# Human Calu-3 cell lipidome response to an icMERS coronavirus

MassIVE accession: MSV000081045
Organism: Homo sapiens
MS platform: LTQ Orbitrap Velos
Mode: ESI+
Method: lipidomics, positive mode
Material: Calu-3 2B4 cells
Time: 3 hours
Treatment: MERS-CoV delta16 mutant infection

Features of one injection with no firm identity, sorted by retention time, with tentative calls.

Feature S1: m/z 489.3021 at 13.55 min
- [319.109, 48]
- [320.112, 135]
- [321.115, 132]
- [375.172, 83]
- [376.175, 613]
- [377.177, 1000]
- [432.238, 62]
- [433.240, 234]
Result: Neutral losses: C4H8 to 433.240. Best ion formula, uncertain: C29H44O4P+. The selected precursor is its M+2 isotope peak.

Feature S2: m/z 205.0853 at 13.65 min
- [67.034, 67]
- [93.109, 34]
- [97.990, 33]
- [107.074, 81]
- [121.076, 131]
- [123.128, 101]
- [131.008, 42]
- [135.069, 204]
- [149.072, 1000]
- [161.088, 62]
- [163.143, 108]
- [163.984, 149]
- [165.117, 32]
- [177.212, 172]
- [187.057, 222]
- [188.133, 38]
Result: Ion formula C12H13O3+; adduct and structure open. This scan alone may not settle the call. Much of the strong signal is not assigned to this ion.

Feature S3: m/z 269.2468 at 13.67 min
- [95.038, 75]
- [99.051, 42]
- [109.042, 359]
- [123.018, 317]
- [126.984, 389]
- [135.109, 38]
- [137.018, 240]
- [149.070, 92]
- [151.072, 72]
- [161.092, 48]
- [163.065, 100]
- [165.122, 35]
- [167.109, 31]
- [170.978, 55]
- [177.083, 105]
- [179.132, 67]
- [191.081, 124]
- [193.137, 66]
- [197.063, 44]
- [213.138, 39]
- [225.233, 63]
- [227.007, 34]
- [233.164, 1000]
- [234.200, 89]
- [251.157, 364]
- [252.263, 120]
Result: Ion formula C17H33O2+; adduct and structure open. This scan alone may not settle the call. Much of the strong signal is not assigned to this ion.

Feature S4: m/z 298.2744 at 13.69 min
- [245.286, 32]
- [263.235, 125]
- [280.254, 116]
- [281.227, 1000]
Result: Best ion formula, uncertain: C18H36NO2+. This scan alone may not settle the call. Much of the strong signal is not assigned to this ion.

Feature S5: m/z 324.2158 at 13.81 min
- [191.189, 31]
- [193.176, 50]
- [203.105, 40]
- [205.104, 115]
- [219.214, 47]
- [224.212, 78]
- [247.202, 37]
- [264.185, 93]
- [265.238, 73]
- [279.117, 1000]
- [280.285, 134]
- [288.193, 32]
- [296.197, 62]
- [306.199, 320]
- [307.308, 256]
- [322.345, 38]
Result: Best ion formula, uncertain: C18H30NO4+. Much of the strong signal is not assigned to this ion.

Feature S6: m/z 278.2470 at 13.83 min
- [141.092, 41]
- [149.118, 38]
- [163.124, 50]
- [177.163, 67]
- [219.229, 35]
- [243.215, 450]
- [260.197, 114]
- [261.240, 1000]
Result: Ion formula C18H32NO+; adduct and structure open. This ion alone may not settle the call. Much of the strong signal is not assigned to this ion.

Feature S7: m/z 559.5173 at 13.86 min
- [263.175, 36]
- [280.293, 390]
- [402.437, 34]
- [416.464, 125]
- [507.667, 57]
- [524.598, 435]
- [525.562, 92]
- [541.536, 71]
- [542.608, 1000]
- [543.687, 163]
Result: Best ion formula, uncertain: C36H67N2O2+. This scan alone may not settle the call. Much of the strong signal is not assigned to this ion.

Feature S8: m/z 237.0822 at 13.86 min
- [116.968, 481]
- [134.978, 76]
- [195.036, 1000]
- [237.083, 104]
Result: Likely calcium adduct ion: CaC8H21O3S+.

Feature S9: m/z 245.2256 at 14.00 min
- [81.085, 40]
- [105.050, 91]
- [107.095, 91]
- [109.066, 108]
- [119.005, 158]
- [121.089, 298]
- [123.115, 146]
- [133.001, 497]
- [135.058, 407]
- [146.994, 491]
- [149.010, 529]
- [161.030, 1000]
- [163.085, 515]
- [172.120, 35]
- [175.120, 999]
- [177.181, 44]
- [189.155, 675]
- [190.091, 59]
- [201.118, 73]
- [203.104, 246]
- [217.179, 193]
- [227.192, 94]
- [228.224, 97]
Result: Ion formula C18H29+; adduct and structure open. This scan alone may not settle the call. Much of the strong signal is not assigned to this ion.

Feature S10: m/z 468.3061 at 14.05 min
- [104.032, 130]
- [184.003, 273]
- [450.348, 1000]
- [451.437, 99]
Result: Best ion formula, uncertain: C22H47NO7P+. This scan alone may not settle the call. Much of the strong signal is not assigned to this ion.

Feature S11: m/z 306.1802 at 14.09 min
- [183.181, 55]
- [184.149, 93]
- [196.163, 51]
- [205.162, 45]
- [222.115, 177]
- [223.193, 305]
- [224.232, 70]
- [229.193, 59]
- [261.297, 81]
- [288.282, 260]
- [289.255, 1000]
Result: Best ion formula, uncertain: C16H24N3O3+. This scan alone may not settle the call.

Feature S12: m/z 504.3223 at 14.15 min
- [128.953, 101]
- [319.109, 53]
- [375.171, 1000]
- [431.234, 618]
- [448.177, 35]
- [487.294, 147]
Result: Best ion formula, uncertain: C29H47NO4P+.
Possible structures for C29H43O4P [M+NH4]+ (probability): CC(C)(C)c1cc2c(c(C(C)(C)C)c1)OP(=O)(O)Oc1c(cc(C(C)(C)C)cc1C(C)(C)C)C2: 0.47; none of these: 0.53

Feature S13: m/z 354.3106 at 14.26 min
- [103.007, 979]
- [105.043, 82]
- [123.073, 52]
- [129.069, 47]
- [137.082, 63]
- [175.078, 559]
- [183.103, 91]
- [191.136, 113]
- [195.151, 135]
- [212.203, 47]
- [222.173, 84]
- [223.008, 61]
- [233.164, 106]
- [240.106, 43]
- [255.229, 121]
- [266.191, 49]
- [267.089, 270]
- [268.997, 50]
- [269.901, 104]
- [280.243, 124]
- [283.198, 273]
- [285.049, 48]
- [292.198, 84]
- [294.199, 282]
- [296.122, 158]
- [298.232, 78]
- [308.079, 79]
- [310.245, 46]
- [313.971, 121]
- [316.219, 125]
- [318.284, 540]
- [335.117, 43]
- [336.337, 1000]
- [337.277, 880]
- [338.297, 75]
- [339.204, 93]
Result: Likely siloxane background ion. This scan alone may not settle the call.

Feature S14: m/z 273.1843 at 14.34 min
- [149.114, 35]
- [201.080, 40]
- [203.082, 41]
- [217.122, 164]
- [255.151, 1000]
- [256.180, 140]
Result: Neutral losses: C4H8 to 217.122. Best ion formula, uncertain: C18H25O2+. This scan alone may not settle the call.

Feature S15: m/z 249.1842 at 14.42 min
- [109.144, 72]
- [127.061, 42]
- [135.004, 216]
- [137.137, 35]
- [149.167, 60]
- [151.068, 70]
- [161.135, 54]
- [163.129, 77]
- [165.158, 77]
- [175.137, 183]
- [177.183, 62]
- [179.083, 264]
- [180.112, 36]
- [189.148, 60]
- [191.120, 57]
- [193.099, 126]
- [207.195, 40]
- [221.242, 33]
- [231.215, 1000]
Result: Ion formula C16H25O2+; adduct and structure open. This scan alone may not settle the call. Much of the strong signal is not assigned to this ion.

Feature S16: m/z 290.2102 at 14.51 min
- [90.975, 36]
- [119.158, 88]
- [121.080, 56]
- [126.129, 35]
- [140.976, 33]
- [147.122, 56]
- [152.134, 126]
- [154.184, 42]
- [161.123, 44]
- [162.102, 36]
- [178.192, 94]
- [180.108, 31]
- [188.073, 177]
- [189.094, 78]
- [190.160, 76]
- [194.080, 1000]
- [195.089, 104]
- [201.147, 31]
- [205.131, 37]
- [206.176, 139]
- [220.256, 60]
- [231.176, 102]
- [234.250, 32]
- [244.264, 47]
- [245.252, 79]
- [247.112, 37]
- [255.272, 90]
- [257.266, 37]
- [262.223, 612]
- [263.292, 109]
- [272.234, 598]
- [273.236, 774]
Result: Best ion formula, uncertain: C18H28NO2+.
